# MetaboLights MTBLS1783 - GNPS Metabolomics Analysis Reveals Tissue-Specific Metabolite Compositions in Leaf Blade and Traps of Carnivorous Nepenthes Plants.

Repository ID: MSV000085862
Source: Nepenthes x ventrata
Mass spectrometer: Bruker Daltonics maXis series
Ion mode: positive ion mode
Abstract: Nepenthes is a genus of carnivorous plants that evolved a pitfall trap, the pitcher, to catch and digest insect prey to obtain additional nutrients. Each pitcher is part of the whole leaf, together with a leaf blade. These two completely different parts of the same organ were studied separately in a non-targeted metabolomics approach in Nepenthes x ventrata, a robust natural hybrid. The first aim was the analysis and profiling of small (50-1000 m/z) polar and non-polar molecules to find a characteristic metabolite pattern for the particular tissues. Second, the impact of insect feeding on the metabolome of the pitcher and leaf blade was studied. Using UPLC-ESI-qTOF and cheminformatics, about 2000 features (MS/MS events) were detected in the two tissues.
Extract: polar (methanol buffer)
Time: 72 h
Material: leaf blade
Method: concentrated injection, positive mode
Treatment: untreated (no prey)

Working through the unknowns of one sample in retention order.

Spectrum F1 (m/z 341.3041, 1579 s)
55.0545; 7 = C4H7+
57.0336; 38 = C3H5O+
57.0701; 43 = C4H9+
67.0541; 10 = C5H7+
69.0696; 7 = C5H9+
71.0849; 49 = C5H11+
72.0898; 3
81.0704; 7 = C6H9+
83.0850; 15 = C6H11+
85.0639; 3 = C5H9O+
85.1001; 21 = C6H13+
89.0571; 4
89.0720; 3
95.0845; 10 = C7H11+
97.0646; 4 = C6H9O+
99.1150; 9
109.1002; 16 = C8H13+
111.1169; 3 = C8H15+
131.0146; 3
145.1301; 3
153.0331; 3
178.1070; 3
261.8667; 5
266.2545; 3
267.2615; 3
285.2785; 18 = C18H37O2+ loss of C3H4O
286.2753; 5
341.3044; 100 = C21H41O3+ (precursor)
Call: Likely the lipid MG 18:0 (C21H42O4, [M+H-H2O]+). (p = 0.78)

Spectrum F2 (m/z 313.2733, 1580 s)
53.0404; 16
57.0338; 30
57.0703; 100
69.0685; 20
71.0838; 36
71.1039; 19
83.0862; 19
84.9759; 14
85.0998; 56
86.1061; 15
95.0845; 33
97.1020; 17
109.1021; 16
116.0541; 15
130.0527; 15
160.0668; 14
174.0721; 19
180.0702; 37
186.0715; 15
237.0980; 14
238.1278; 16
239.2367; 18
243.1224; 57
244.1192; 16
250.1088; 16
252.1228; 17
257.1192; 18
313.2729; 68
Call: A weak lead: MG 16:0, C19H38O4, [M+H-H2O]+. Much of the strong signal is not assigned to this ion.

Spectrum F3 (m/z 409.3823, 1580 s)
55.0542; 21 = C4H7+
71.0850; 14 = C5H11+
81.0691; 14 = C6H9+
87.0259; 11
91.0544; 12 = C7H7+
93.0717; 15
95.0845; 100 = C7H11+
97.1033; 13
109.1008; 51 = C8H13+
111.1192; 11
115.0610; 11
121.1007; 12 = C9H13+
123.1172; 20 = C9H15+
133.1587; 11
135.1152; 14
137.1332; 37
149.1348; 22
159.1153; 11
175.1495; 22
176.8545; 15
189.1685; 12
195.1219; 19
217.1936; 16 = C16H25+
231.2108; 20 = C17H27+
259.2406; 13 = C19H31+
339.3018; 14
353.3232; 15
409.3876; 39
Call: Tentative composition C30H49+. (p = 0.87)

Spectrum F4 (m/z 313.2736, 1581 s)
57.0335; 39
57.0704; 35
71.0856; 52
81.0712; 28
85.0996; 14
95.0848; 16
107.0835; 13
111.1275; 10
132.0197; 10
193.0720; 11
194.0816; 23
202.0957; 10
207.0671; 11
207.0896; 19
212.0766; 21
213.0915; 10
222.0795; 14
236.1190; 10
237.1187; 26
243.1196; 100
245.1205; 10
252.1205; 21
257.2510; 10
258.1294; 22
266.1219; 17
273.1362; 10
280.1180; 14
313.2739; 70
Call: Composition C19H37O3+; not identified further. A better scan would help confirm this. Much of the strong signal is not assigned to this ion.

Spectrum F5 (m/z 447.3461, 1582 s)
69.0687; 18 = C5H9+
71.0850; 11 = C5H11+
73.0456; 13
79.0549; 12 = C6H7+
83.0853; 15 = C6H11+
85.0984; 14
93.0710; 17
111.0797; 15 = C7H11O+
111.1181; 22
137.0598; 15 = C8H9O2+
139.0412; 10
151.0752; 30 = C9H11O2+
153.8925; 14
165.0941; 12
166.0354; 10
167.0707; 89 = C9H11O3+
177.0909; 11 = C11H13O2+
181.0497; 19 = C9H9O4+
181.0860; 20 = C10H13O3+
187.1088; 10
189.0889; 12
195.0625; 15
233.1134; 14
237.1087; 12
345.2457; 11
394.3206; 11 = C28H42O+•
429.3379; 13
447.3450; 100 = C28H47O4+ (precursor)
Call: Tentative composition C28H47O4+. (p = 0.70)

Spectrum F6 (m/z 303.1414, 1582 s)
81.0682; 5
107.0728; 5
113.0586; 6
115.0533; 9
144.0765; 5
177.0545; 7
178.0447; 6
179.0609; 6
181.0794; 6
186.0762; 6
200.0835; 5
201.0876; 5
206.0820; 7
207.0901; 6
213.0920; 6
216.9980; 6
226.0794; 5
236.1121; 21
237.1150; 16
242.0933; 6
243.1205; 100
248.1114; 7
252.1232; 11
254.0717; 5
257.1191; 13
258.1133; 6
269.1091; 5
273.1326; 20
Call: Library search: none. No formula scored well. Precursor loses CH2O to 273.1326, C2H4O2 to 243.1205. Fragments with one fitting formula: 115.0533 C9H7+.

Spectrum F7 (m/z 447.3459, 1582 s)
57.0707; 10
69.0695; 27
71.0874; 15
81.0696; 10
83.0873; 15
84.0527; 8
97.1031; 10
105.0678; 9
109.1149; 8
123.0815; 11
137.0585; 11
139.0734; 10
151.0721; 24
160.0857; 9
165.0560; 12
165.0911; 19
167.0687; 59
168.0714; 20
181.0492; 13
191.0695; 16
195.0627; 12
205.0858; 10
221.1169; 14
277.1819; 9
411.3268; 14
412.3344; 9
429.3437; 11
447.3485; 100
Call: Tentative composition C28H47O4+.

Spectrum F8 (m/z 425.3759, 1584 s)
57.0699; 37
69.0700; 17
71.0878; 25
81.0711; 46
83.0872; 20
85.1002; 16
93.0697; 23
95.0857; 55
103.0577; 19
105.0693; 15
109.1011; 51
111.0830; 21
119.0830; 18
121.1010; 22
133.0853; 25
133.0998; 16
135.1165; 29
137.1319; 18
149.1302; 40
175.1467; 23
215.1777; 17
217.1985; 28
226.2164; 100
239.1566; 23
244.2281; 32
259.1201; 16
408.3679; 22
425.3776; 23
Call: Composition C30H49O+; not identified further. Much of the strong signal is not assigned to this ion.

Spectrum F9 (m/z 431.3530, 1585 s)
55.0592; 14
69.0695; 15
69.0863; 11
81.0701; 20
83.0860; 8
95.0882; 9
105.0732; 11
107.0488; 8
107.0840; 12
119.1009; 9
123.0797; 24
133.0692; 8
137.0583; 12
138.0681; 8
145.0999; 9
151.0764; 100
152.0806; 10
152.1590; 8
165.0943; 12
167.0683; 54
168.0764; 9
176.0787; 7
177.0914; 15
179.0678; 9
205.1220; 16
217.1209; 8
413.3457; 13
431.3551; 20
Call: Tentative composition C28H47O3+. A better scan would help confirm this.

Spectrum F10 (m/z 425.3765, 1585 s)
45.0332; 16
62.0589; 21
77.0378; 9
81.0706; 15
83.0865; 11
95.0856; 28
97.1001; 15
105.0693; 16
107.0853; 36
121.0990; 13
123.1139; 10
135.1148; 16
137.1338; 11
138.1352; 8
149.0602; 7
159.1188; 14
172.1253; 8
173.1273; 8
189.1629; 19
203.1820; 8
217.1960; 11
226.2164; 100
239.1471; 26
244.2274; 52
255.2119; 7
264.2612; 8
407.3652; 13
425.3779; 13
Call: Tentative composition C30H49O+. Much of the strong signal is not assigned to this ion.

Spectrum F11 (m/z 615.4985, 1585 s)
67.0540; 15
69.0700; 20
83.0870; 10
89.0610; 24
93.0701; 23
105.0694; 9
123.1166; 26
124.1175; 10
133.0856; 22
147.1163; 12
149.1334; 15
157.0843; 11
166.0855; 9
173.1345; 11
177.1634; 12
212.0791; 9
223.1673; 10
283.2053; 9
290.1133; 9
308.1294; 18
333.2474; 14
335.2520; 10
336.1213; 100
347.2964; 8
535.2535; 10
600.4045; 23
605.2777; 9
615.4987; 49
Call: Composition C39H67O5+; not identified further. A better scan would help confirm this.

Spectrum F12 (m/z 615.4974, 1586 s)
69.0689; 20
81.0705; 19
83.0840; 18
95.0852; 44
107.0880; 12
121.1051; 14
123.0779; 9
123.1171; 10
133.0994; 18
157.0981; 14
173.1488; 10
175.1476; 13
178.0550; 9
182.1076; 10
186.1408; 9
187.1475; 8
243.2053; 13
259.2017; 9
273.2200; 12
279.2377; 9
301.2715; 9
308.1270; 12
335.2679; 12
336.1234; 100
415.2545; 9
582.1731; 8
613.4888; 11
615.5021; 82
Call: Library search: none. No formula scored well. Fragments with one fitting formula: 123.1171 C9H15+, 95.0852 C7H11+, 81.0705 C6H9+, 69.0689 C5H9+.

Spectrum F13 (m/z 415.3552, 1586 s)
55.0547; 30 = C4H7+
69.0693; 10 = C5H9+
81.0699; 8 = C6H9+
82.0719; 8
83.0874; 9
85.1002; 10 = C6H13+
109.1004; 6 = C8H13+
123.1458; 7
135.0786; 7
147.0795; 9 = C10H11O+
150.9444; 8
151.0752; 100 = C9H11O2+
152.0785; 12
163.0730; 10
164.0450; 9
165.0916; 10 = C10H13O2+
166.0942; 7
172.0864; 16
173.0920; 9
176.0853; 8
177.0918; 26
177.1109; 7
177.1651; 8
178.0942; 7
191.1069; 42 = C12H15O2+
192.1078; 12
205.1246; 25
219.1366; 7 = C14H19O2+
Call: Tentative composition C28H47O2+. Likely class: Prenol lipids. (p = 0.89).
Possible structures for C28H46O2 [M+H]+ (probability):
dehydro-gamma-tocopherol, Cc1c(O)cc2c(c1C)OC(C)(CCCC(C)CCCC(C)CCCC(C)C)C=C2 0.15
CC(C)=CCCC(C)CCCC(C)CCCC1(C)CCc2cc(O)c(C)c(C)c2O1 0.08
CC(=CCCC(C)CCCC1(C)CCc2cc(O)c(C)c(C)c2O1)CCCC(C)C 0.07
CC(=CCCC1(C)CCc2cc(O)c(C)c(C)c2O1)CCCC(C)CCCC(C)C 0.06
CC(C)=CCCC(C)CCCC(C)CCCC1(C)CCc2c(C)c(O)cc(C)c2O1 0.05
none of these 0.59

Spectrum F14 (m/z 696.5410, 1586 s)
81.0717; 6
87.0416; 7
93.0679; 6
95.0866; 7
96.0805; 10
99.1085; 5
105.0762; 7
121.1010; 11 = C9H13+
142.1562; 6
147.1168; 5 = C11H15+
234.2268; 6
242.2010; 6
250.2561; 14
251.2481; 8
262.2518; 100 = C18H32N+
263.2529; 18
272.2594; 7
279.2568; 5
280.2676; 7
433.3655; 6 = C28H49O3+
516.4680; 7
517.4798; 8 = C31H65O5+
530.1833; 6
534.4988; 9
536.5138; 6
603.2531; 5
605.2773; 6
696.5389; 28 = C40H74NO8+ (precursor)
Call: Tentative composition C40H74NO8+. Likely class: Sphingolipids. (p = 0.67)

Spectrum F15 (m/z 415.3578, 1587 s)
47.0414; 6
57.0713; 7
67.0567; 5
71.9285; 7
85.1017; 5 = C6H13+
93.0036; 5
105.0721; 7
108.0560; 5
113.1347; 7
119.0825; 5
123.1153; 5
133.0994; 11
135.0811; 16
137.9826; 6
143.0918; 6
151.0752; 100 = C9H11O2+
151.1328; 8
152.0788; 7
160.1194; 5
176.0840; 10
177.0905; 41 = C11H13O2+
178.0921; 10
191.1068; 59 = C12H15O2+
192.1062; 6
205.1208; 24 = C13H17O2+
205.1508; 5
206.1207; 8
387.3603; 5 = C27H47O+ loss of CO
Call: Tentative composition C28H47O2+. A better scan would help confirm this. (p = 0.90).
Possible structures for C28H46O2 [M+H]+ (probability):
CC(=CCCC1(C)CCc2cc(O)c(C)c(C)c2O1)CCCC(C)CCCC(C)C 0.11
CC(C)=CCCC(C)CCCC(C)CCCC1(C)CCc2cc(O)c(C)c(C)c2O1 0.08
CC(=CCCC(C)CCCC1(C)CCc2cc(O)c(C)c(C)c2O1)CCCC(C)C 0.07
CC(C)=CCCC(C)CCCC(C)CCCC1(C)CCc2c(C)c(O)cc(C)c2O1 0.06
CC(=CCCC(C)CCCC1(C)CCc2c(C)c(O)cc(C)c2O1)CCCC(C)C 0.06
none of these 0.62

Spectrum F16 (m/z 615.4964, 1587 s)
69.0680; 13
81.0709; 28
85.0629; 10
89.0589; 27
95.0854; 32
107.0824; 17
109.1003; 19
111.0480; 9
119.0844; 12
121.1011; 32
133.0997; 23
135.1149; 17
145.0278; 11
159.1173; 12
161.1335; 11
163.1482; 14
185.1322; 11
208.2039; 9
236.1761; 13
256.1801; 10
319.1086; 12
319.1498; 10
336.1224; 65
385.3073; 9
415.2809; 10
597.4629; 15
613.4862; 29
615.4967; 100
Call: Tentative composition C39H67O5+.

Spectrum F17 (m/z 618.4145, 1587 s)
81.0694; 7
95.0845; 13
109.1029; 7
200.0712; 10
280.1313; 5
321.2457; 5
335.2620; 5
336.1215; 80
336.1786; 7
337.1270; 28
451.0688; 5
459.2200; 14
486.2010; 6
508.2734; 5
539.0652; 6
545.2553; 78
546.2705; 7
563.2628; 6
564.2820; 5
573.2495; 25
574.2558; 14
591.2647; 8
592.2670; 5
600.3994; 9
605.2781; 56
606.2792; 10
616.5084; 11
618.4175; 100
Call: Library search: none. No formula scored well. Fragments with one fitting formula: 95.0845 C7H11+, 81.0694 C6H9+.

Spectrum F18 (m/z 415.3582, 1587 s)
71.0847; 4 = C5H11+
73.0288; 5 = C3H5O2+
77.0371; 4
95.0835; 9
105.0725; 7
109.1018; 7 = C8H13+
128.1541; 5
131.0871; 4
133.0771; 5
135.0830; 12
151.0743; 100 = C9H11O2+
152.0785; 8
153.1263; 5 = C10H17O+
161.0953; 10 = C11H13O+
162.0660; 4
165.0928; 6
173.0995; 5
175.0781; 5
175.1074; 7
176.0860; 14
177.0906; 47 = C11H13O2+
178.0945; 8
189.1286; 9
191.1068; 53 = C12H15O2+
192.1117; 6
205.1213; 41 = C13H17O2+
377.4222; 4
415.3570; 7 = C28H47O2+ (precursor)
Call: Tentative composition C28H47O2+. (p = 0.55).
Possible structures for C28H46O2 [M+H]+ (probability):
CC(=CCC1=CC(=O)C(C)=C(C)C1=O)CCCC(C)CCCC(C)CCCC(C)C 0.15
CC(C)=CCCC(C)CCCC(C)CCCC1(C)CCc2cc(O)c(C)c(C)c2O1 0.08
none of these 0.77

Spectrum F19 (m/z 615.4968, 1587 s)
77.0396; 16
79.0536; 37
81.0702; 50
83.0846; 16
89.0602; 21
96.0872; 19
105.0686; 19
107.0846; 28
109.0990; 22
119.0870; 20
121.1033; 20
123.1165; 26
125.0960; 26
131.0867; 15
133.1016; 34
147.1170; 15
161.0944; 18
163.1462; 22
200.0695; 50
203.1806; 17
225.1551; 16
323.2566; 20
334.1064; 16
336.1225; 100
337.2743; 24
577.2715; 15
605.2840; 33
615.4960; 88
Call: Tentative composition C39H67O5+.
